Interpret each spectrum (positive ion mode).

MsmsSpectrum(spectrum="S1", chargeState="1+", precursor=815.4530, productMz=np.array([61.029, 67.055, 69.034, 73.029, 79.055, 81.070, 85.029, 91.055, 93.070, 95.050, 95.086, 97.029, 105.070, 215.940, 305.173, 523.251, 533.272, 815.454]), h=np.array([0.04, 0.06, 0.05, 0.04, 0.08, 0.08, 0.04, 0.06, 0.06, 0.03, 0.04, 0.05, 0.04, 0.03, 0.04, 0.47, 0.31, 1.00]), ann=["C2H5O2+", "C5H7+", "C4H5O+", "C3H5O2+", "C6H7+", "C6H9+", "C4H5O2+", "C7H7+", "C7H9+", "C6H7O+", "C7H11+", "C5H5O2+", "C8H9+", "", "C16H26NaO4+", "C25H40NaO10+", "C27H42NaO9+", "C43H68NaO13+ (precursor)"])
Assignment: Likely formula C43H68O13 ([M+Na]+, ion C43H68NaO13+). Eluted at 14.0 min.

MsmsSpectrum(spectrum="S2", chargeState="1+", precursor=587.4656, productMz=np.array([55.055, 67.055, 69.070, 79.055, 81.070, 91.055, 93.070, 95.086, 105.070, 107.086, 109.101, 119.086, 121.101, 131.086, 133.101, 135.117, 145.101, 587.467]), h=np.array([0.43, 1.00, 0.36, 0.73, 0.88, 0.71, 0.67, 0.66, 0.62, 0.37, 0.25, 0.44, 0.30, 0.29, 0.32, 0.24, 0.26, 0.30]), ann=["C4H7+", "C5H7+", "C5H9+", "C6H7+", "C6H9+", "C7H7+", "C7H9+", "C7H11+", "C8H9+", "C8H11+", "C8H13+", "C9H11+", "C9H13+", "C10H11+", "C10H13+", "C10H15+", "C11H13+", "C37H63O5+ (precursor)"])
Assignment: Ion formula probably C37H63O5+. Eluted at 13.9 min.

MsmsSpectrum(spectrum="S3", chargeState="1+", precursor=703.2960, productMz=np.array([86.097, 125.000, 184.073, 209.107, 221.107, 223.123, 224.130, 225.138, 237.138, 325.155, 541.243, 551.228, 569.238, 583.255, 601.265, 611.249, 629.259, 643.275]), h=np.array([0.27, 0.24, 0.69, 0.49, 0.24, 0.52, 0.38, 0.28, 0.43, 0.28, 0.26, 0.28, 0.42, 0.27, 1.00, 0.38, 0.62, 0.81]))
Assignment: Small ions: 86.097 C5H12N+. Eluted at 14.0 min.

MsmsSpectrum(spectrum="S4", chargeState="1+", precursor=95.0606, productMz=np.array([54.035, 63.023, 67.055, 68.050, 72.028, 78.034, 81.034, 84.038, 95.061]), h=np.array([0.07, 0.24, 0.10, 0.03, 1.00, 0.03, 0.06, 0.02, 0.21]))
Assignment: Ion formula probably C5H7N2+. This spectrum alone may not be enough to confirm it. Some main peaks are unassigned, so the spectrum may be mixed. Eluted at 14.0 min.

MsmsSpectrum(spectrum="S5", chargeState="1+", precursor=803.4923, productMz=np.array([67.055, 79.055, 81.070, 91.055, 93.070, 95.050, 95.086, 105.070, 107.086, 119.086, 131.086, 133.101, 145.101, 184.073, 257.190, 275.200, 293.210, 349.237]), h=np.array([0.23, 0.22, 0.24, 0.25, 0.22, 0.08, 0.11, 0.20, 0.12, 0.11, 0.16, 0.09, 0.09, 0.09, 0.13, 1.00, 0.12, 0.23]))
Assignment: Small ions: 145.101 C11H13+, 133.101 C10H13+, 131.086 C10H11+, 119.086 C9H11+, 107.086 C8H11+, 105.070 C8H9+, 95.086 C7H11+, 95.050 C6H7O+, 93.070 C7H9+, 91.055 C7H7+, 81.070 C6H9+, 79.055 C6H7+, 67.055 C5H7+. Commonly read as 91.055 (benzyl or tropylium), though other structures fit. Eluted at 13.9 min.

MsmsSpectrum(spectrum="S6", chargeState="1+", precursor=98.0715, productMz=np.array([55.018, 55.055, 56.050, 56.965, 57.045, 70.066, 71.061, 81.045, 98.072]), h=np.array([0.03, 0.03, 1.00, 0.02, 0.49, 0.09, 0.04, 0.06, 0.65]), ann=["", "", "C3H6N+", "", "C2H5N2+", "", "", "C4H5N2+", "C4H8N3+ (precursor)"])
Assignment: Ion formula probably C4H8N3+. Eluted at 14.0 min.

MsmsSpectrum(spectrum="S7", chargeState="1+", precursor=623.4286, productMz=np.array([55.055, 67.055, 79.055, 81.070, 91.055, 93.070, 95.050, 95.086, 105.070, 107.086, 117.070, 119.086, 121.065, 131.086, 133.101, 145.101, 257.190, 275.200]), h=np.array([0.14, 0.35, 0.38, 0.37, 0.46, 0.33, 0.18, 0.18, 0.32, 0.17, 0.14, 0.16, 0.15, 0.20, 0.15, 0.15, 0.19, 1.00]), ann=["C4H7+", "C5H7+", "C6H7+", "C6H9+", "C7H7+", "C7H9+", "C6H7O+", "C7H11+", "C8H9+", "C8H11+", "C9H9+", "C9H11+", "C8H9O+", "C10H11+", "C10H13+", "C11H13+", "C18H25O+", "C18H27O2+"])
Assignment: Ion formula probably C39H59O6+. Another ion of the same compound would help confirm this. Eluted at 13.9 min.

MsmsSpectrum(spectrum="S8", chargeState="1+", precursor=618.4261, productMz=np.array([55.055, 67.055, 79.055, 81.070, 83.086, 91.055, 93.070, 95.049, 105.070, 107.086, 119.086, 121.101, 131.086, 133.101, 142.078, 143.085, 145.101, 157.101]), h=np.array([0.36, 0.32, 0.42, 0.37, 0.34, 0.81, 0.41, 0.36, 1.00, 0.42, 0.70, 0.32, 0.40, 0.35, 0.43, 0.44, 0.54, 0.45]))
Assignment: Candidate ion formulas, none certain: C36H61NO5P+ 0.22. Small ions: 157.101 C12H13+, 145.101 C11H13+, 143.085 C11H11+, 133.101 C10H13+, 131.086 C10H11+, 121.101 C9H13+, 119.086 C9H11+, 107.086 C8H11+, 105.070 C8H9+, 95.049 C6H7O+, 93.070 C7H9+, 91.055 C7H7+, 83.086 C6H11+, 81.070 C6H9+, 79.055 C6H7+, 67.055 C5H7+, 55.055 C4H7+. Commonly read as 91.055 (benzyl or tropylium), though other structures fit. Eluted at 14.0 min.

MsmsSpectrum(spectrum="S9", chargeState="1+", precursor=641.4398, productMz=np.array([55.055, 67.055, 79.055, 81.070, 91.055, 93.070, 95.050, 95.086, 105.070, 107.086, 119.086, 131.086, 133.101, 145.101, 257.190, 275.200, 293.211, 349.237]), h=np.array([0.10, 0.24, 0.25, 0.26, 0.29, 0.25, 0.10, 0.11, 0.24, 0.12, 0.11, 0.15, 0.11, 0.10, 0.14, 1.00, 0.11, 0.17]), ann=["C4H7+", "C5H7+", "C6H7+", "C6H9+", "C7H7+", "C7H9+", "C6H7O+", "C7H11+", "C8H9+", "C8H11+", "C9H11+", "C10H11+", "C10H13+", "C11H13+", "C18H25O+", "C18H27O2+", "", "C21H33O4+"])
Assignment: Likely formula C39H60O7 ([M+H]+, ion C39H61O7+). Eluted at 13.9 min.
Structure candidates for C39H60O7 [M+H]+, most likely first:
  CCC=CCC1C(=O)C=CC1CCCCCCCC(=O)OCC(CO)OC(=O)CCCCCCCC1C=CC(=O)C1CC=CCC (in silico) 13%
  CCC=CCC1C(=O)C=CC1CCCCCCCC(=O)OCC(O)COC(=O)CCCCCCCC1C=CC(=O)C1CC=CCC (in silico) 4%
  not listed 83%

MsmsSpectrum(spectrum="S10", chargeState="1+", precursor=793.4718, productMz=np.array([55.055, 67.055, 69.070, 79.055, 81.070, 91.055, 93.070, 95.049, 95.086, 105.070, 107.086, 109.065, 119.086, 131.086, 247.169, 275.200, 335.257, 349.237]), h=np.array([0.26, 0.53, 0.15, 0.61, 1.00, 0.43, 0.33, 0.16, 0.33, 0.28, 0.19, 0.36, 0.19, 0.21, 0.20, 0.77, 0.14, 0.19]), ann=["C4H7+", "C5H7+", "C5H9+", "C6H7+", "C6H9+", "C7H7+", "C7H9+", "C6H7O+", "C7H11+", "C8H9+", "C8H11+", "C7H9O+", "C9H11+", "C10H11+", "C16H23O2+", "C18H27O2+", "", "C21H33O4+"])
Assignment: Ion formula probably C43H69O13+. Another ion of the same compound would help confirm this. Eluted at 14.0 min.

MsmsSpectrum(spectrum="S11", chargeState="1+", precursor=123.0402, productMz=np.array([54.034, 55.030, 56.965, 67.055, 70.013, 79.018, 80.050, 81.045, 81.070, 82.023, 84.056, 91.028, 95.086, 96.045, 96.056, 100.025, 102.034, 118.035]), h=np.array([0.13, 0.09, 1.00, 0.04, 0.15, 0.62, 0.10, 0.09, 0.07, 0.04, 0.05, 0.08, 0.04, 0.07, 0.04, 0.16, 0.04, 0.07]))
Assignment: Small ions: 55.030 C2H3N2+, 54.034 C3H4N+. Eluted at 13.9 min.

MsmsSpectrum(spectrum="S12", chargeState="1+", precursor=631.4191, productMz=np.array([55.055, 67.055, 69.070, 79.055, 81.070, 91.055, 93.070, 95.050, 95.086, 105.070, 107.086, 109.065, 119.086, 131.085, 145.101, 149.096, 247.169, 275.200]), h=np.array([0.22, 0.45, 0.25, 0.65, 1.00, 0.52, 0.44, 0.19, 0.37, 0.28, 0.20, 0.45, 0.29, 0.22, 0.20, 0.20, 0.19, 0.96]), ann=["C4H7+", "C5H7+", "C5H9+", "C6H7+", "C6H9+", "C7H7+", "C7H9+", "C6H7O+", "C7H11+", "C8H9+", "C8H11+", "C7H9O+", "C9H11+", "C10H11+", "C11H13+", "C10H13O+", "C16H23O2+", "C18H27O2+"])
Assignment: Ion formula probably C37H59O8+. Eluted at 14.0 min.

MsmsSpectrum(spectrum="S13", chargeState="1+", precursor=146.0618, productMz=np.array([53.039, 54.035, 55.018, 55.055, 58.996, 61.011, 62.930, 65.006, 70.066, 75.027, 81.034, 82.066, 87.027, 98.060, 101.042, 118.065, 129.037, 146.063]), h=np.array([0.08, 0.06, 0.04, 1.00, 0.06, 0.50, 0.04, 0.36, 0.08, 0.12, 0.10, 0.42, 0.32, 0.24, 0.30, 0.07, 0.08, 0.34]), ann=["C4H5+", "C3H4N+", "", "C4H7+", "C2H3S+", "C2H5S+", "", "CH5OS+", "C4H8N+", "C3H7S+", "C5H5O+", "C5H8N+", "C4H7S+", "C5H8NO+", "C5H9S+", "", "C6H9OS+", "C6H12NOS+ (precursor)"])
Assignment: Likely formula C6H11NOS ([M+H]+, ion C6H12NOS+). Eluted at 13.8 min.

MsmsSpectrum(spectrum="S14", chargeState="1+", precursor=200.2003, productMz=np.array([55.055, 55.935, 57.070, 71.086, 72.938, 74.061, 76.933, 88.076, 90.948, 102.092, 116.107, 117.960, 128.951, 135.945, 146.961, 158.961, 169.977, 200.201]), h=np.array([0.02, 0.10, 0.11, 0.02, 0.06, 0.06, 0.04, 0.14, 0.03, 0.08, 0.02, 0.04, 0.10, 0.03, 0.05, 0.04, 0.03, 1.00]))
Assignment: Tentatively Dodecanamide, CCCCCCCCCCCC(N)=O or a related isomer (C12H25NO, [M+H]+). Eluted at 13.9 min.

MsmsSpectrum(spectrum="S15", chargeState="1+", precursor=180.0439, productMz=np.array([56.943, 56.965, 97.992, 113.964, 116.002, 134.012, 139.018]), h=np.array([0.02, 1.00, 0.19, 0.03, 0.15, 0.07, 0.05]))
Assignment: Likely calcium adduct ion: CaC6H10N3O+. Eluted at 13.8 min.

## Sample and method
Species: Arabidopsis thaliana
Mass spectrometer: Q Exactive
Run details: setting: ambient light; method: C18 reverse phase, positive ESI, Q Exactive; material: leaves; time: 0 h after wounding; genotype: wild type (Col); treatment: wounding; extract: methanol-water (1:1)
Dataset: Athaliana WT mutant 0-6h positive mode
Repository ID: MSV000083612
